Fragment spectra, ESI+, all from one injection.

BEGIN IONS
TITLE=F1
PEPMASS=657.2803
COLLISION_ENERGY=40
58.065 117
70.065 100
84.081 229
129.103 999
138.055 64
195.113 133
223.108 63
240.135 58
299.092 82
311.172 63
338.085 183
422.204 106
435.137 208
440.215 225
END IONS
By mass alone: 138.055 C7H8NO2+, 129.103 C6H13N2O+, 84.081 C5H10N+, 70.065 C4H8N+, 58.065 C3H8N+. Possible markers: 84.081 (lysine or pipecolate immonium).

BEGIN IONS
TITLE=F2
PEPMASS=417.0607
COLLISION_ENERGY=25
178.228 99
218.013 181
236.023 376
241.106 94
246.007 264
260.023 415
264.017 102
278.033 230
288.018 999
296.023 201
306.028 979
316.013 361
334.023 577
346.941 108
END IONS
Formula candidates: C15H17N2O10S+, score 0.55. If right, neutral C15H16N2O10S, [M+H]+. If C15H17N2O10S+: main product ions: 334.023 C11H12NO9S+, 316.013 C11H10NO8S+, 306.028 C10H12NO8S+, 296.023 C12H10NO6S+, 288.018 C10H10NO7S+, 278.033 C9H12NO7S+, 260.023 C9H10NO6S+, 246.007 C8H8NO6S+, 236.023 C7H10NO6S+, 218.013 C7H8NO5S+. Mass differences fit C5H7NO3 to 288.018.

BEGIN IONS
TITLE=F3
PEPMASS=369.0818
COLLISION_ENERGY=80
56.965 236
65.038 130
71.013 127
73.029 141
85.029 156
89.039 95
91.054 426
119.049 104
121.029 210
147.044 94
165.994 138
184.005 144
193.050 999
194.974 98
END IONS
C16H17O10+; most likely C16H16O10 as [M+H]+. No structure assigned.
Peak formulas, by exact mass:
193.050: C10H9O4+
147.044: C9H7O2+
121.029: C7H5O2+
119.049: C8H7O+
91.054: C7H7+
89.039: C7H5+
85.029: C4H5O2+
73.029: C3H5O2+
71.013: C3H3O2+
65.038: C5H5+
Possible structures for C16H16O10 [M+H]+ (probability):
Cc1cc(=O)oc2c(OC3OC(C(=O)O)C(O)C(O)C3O)c(O)ccc12 0.29
O=C(O)C1OC(OCc2cc(=O)oc3cc(O)ccc23)C(O)C(O)C1O 0.13
none of these 0.58

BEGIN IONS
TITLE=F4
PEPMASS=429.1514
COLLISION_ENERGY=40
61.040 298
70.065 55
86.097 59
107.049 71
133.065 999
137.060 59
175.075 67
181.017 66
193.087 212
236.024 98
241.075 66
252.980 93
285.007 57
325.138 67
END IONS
By mass alone: 137.060 C8H9O2+, 107.049 C7H7O+, 86.097 C5H12N+, 70.065 C4H8N+.

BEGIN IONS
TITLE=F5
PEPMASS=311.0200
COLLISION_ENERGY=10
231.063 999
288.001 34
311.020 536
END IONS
Formula candidates: C11H12NaO7S+, score 0.45. Mass differences fit SO3 to 231.063.

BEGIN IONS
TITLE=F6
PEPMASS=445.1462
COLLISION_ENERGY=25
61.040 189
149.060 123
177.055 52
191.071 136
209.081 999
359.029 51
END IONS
Formula candidates: C18H25N2O11+, score 0.45.

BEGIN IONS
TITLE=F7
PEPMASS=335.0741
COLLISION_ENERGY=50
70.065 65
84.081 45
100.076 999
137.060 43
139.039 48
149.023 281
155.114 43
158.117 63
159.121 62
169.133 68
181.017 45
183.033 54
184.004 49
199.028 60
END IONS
By mass alone: 158.117 C8H16NO2+, 149.023 C8H5O3+, 100.076 C5H10NO+, 70.065 C4H8N+. Possible markers: 149.023 (phthalate).

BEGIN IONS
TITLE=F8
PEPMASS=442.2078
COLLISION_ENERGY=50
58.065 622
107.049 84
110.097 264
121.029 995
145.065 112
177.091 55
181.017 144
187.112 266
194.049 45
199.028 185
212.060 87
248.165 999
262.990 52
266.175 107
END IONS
Best ion formula, uncertain: C21H32NO9+.
Peak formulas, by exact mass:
266.175: C15H24NO3+
248.165: C15H22NO2+
187.112: C13H15O+
177.091: C11H13O2+
145.065: C10H9O+
121.029: C7H5O2+
110.097: C7H12N+
107.049: C7H7O+
58.065: C3H8N+

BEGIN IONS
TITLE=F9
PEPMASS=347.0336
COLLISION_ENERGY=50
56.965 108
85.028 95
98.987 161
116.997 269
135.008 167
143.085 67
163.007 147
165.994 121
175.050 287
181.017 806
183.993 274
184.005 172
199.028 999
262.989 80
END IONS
By mass alone: 85.028 C4H5O2+.

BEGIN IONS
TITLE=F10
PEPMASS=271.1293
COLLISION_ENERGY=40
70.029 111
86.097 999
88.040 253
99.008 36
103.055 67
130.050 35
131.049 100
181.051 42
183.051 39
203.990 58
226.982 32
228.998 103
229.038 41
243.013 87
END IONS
C12H19N2O5+; most likely C12H18N2O5 as [M+H]+. No structure assigned. Class: Carboxylic acids and derivatives.
Peak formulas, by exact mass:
131.049: C9H7O+
103.055: C8H7+
88.040: C3H6NO2+
86.097: C5H12N+
70.029: C3H4NO+

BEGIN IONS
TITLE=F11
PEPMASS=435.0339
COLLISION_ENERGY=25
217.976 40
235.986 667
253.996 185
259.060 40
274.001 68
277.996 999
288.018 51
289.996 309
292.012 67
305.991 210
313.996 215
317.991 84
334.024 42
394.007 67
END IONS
Formula candidates: C16H12N4O9P+, score 0.12. Mass differences fit C5H7NO3 to 305.991.

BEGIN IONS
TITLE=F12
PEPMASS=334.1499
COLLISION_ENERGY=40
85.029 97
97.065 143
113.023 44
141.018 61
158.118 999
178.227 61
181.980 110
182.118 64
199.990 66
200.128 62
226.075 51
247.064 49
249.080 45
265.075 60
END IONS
C14H24NO8+; most likely C14H23NO8 as [M+H]+. No structure assigned.
Peak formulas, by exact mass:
200.128: C10H18NO3+
182.118: C10H16NO2+
158.118: C8H16NO2+
141.018: C6H5O4+
113.023: C5H5O3+
97.065: C6H9O+
85.029: C4H5O2+

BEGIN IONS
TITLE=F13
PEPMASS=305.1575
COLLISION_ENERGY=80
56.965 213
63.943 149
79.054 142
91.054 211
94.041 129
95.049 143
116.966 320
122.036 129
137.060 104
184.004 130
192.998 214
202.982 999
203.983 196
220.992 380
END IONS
Ion formula C12H26NaO7+; adduct and structure open. This ion alone may not settle the call. Much of the strong signal is not assigned to this ion.

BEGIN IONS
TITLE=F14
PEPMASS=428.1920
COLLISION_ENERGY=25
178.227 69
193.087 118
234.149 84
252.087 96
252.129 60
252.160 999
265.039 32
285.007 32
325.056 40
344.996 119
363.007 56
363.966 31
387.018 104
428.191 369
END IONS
Formula candidates: C20H30NO9+, score 0.30. Mass differences fit C6H8O6 to 252.160.

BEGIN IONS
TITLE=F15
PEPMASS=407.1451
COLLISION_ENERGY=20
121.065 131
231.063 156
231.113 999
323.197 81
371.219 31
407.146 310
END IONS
Best ion formula, uncertain: C19H23N2O8+.
Peak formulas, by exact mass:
407.146: C19H23N2O8+ precursor
231.113: C13H15N2O2+
121.065: C8H9O+

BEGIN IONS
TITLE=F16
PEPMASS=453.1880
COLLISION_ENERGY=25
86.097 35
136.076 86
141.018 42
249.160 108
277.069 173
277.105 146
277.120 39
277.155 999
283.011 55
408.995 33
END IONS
Mass differences fit C6H8O6 to 277.155. By mass alone: 136.076 C8H10NO+.

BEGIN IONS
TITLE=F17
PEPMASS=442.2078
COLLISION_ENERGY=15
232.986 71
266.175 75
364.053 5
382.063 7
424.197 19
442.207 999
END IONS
Best ion formula, uncertain: C21H32NO9+.
Peak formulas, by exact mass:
442.207: C21H32NO9+ precursor
424.197: C21H30NO8+ (loss of H2O)
266.175: C15H24NO3+
Possible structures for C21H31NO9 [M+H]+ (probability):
CN(C)CC1CC(OC2OC(C(=O)O)C(O)C(O)C2O)CCC1(O)c1cccc(O)c1 0.07
CCN(CCCC(=O)OC1OC(C(=O)O)C(O)C(O)C1O)C(C)Cc1ccc(O)cc1 0.03
none of these 0.90

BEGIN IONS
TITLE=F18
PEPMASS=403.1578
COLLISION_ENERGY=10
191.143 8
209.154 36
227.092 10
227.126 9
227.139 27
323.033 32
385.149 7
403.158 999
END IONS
Best ion formula, uncertain: C16H28NaO10+.

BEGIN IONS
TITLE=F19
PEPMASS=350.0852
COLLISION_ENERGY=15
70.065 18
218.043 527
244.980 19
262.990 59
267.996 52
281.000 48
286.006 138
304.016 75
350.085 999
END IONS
Mass differences fit C5H8O4 to 218.043.

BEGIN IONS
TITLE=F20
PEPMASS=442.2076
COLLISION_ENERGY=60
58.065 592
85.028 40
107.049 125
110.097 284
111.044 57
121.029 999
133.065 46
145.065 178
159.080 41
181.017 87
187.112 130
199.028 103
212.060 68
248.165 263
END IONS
Best ion formula, uncertain: C21H32NO9+.
Peak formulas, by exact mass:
248.165: C15H22NO2+
187.112: C13H15O+
159.080: C11H11O+
145.065: C10H9O+
133.065: C9H9O+
121.029: C7H5O2+
111.044: C6H7O2+
110.097: C7H12N+
107.049: C7H7O+
58.065: C3H8N+

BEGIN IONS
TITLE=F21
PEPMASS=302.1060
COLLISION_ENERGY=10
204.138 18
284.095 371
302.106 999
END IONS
C13H20NO5S+; most likely C13H19NO5S as [M+H]+. No structure assigned. A better scan would help confirm this.
Peak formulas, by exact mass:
302.106: C13H20NO5S+ precursor
284.095: C13H18NO4S+ (loss of H2O)
204.138: C13H18NO+ (loss of H2O4S)

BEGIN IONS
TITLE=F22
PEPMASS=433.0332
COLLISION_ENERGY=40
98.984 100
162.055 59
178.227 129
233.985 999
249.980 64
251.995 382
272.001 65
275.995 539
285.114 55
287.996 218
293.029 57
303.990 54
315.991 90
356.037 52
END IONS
No confident match or formula.

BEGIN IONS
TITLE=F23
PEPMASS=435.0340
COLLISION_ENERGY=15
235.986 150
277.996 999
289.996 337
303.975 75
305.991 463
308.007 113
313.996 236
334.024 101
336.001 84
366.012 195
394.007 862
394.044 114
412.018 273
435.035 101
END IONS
Formula candidates: C16H12N4O9P+, score 0.11. Mass differences fit C5H7NO3 to 305.991.

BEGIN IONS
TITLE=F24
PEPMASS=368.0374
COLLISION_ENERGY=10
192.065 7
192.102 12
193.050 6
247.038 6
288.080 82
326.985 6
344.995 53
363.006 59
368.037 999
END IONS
C14H14N3O5S2+; most likely C14H13N3O5S2 as [M+H]+. No structure assigned.

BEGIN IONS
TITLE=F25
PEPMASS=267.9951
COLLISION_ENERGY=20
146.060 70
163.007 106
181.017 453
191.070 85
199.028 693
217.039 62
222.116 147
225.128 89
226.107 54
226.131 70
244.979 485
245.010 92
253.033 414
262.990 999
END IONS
Reads as calcium adduct ion (CaC9H10NO4S+).

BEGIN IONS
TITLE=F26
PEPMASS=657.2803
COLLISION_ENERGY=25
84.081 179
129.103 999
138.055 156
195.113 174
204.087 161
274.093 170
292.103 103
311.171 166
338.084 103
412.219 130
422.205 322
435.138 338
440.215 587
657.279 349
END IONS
By mass alone: 138.055 C7H8NO2+, 129.103 C6H13N2O+, 84.081 C5H10N+. Possible markers: 84.081 (lysine or pipecolate immonium).

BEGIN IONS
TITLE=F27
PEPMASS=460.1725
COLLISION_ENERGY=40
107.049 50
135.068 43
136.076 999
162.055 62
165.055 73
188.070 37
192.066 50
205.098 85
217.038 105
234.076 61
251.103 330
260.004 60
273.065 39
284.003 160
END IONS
C22H26N3O8+; most likely C22H25N3O8 as [M+H]+. No structure assigned.
Peak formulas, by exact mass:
251.103: C12H15N2O4+
234.076: C12H12NO4+
217.038: C11H7NO4+•
205.098: C11H13N2O2+
192.066: C10H10NO3+
165.055: C9H9O3+
162.055: C9H8NO2+
136.076: C8H10NO+
107.049: C7H7O+
Possible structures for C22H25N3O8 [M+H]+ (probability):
Asp-Tyr-Tyr, NC(CC(=O)O)C(=O)NC(Cc1ccc(O)cc1)C(=O)NC(Cc1ccc(O)cc1)C(=O)O 0.20
Tyr-Tyr-Asp, NC(Cc1ccc(O)cc1)C(=O)NC(Cc1ccc(O)cc1)C(=O)NC(CC(=O)O)C(=O)O 0.18
Tyr-Asp-Tyr, NC(Cc1ccc(O)cc1)C(=O)NC(CC(=O)O)C(=O)NC(Cc1ccc(O)cc1)C(=O)O 0.14
none of these 0.48

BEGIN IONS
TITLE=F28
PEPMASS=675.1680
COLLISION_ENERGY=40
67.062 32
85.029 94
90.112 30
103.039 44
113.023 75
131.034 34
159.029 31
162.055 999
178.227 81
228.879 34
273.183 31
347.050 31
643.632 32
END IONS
By mass alone: 113.023 C5H5O3+, 85.029 C4H5O2+.

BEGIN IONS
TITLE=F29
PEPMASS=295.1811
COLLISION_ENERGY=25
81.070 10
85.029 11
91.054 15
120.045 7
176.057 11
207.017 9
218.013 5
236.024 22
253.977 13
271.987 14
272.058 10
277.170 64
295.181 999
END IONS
C19H23N2O+; most likely C19H22N2O as [M+H]+. No structure assigned.
Peak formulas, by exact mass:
295.181: C19H23N2O+ precursor
277.170: C19H21N2+ (loss of H2O)
120.045: C7H6NO+
91.054: C7H7+
81.070: C6H9+
Possible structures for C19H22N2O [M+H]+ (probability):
cinchonine, C=CC1CN2CCC1CC2C(O)c1ccnc2ccccc12 0.44
none of these 0.56

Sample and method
Species named by the depositors: Homo sapiens
Title: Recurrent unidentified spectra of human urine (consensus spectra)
